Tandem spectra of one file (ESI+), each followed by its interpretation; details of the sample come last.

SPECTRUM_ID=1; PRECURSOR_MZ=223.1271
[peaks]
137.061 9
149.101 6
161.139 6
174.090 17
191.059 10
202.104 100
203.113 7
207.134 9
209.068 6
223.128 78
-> Unassigned. Retention 5.2 min.

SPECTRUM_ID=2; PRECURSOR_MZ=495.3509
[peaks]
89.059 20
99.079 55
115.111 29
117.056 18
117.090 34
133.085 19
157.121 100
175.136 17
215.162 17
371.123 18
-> Fragments with one fitting formula: 89.059 C4H9O2+. Commonly read as 89.059 (polyethylene glycol unit), though other structures fit. Retention 5.1 min.

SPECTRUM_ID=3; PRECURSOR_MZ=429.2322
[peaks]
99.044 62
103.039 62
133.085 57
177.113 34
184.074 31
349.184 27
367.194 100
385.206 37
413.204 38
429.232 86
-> Fragments with one fitting formula: 103.039 C4H7O3+. Retention 2.7 min.

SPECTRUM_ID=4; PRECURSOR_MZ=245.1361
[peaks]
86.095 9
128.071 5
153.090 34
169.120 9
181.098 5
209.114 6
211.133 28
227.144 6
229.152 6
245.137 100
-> Precursor loses 2 H2O to 209.114. Retention 2.2 min.

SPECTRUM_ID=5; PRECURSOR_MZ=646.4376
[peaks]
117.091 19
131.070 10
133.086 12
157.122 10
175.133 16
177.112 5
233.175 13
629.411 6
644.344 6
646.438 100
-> Precursor loses NH3 to 629.411. Retention 4.5 min.

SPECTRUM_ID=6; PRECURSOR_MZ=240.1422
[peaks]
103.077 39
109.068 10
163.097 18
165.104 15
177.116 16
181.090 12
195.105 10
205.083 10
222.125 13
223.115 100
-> Precursor loses NH3 to 223.115. Retention 2.0 min.

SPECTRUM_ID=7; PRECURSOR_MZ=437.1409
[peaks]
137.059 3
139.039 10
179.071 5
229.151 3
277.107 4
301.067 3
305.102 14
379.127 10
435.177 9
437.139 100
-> Unassigned. Retention 2.6 min.

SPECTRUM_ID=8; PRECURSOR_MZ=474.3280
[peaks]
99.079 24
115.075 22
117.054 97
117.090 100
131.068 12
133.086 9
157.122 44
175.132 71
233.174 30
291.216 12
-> Fragments with one fitting formula: 117.054 C5H9O3+. Retention 6.6 min.

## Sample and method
MS platform: maXis
Study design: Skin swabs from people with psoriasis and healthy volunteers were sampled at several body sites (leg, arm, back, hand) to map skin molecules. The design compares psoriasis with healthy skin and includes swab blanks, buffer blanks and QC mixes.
Sample metadata: run type: blank
Data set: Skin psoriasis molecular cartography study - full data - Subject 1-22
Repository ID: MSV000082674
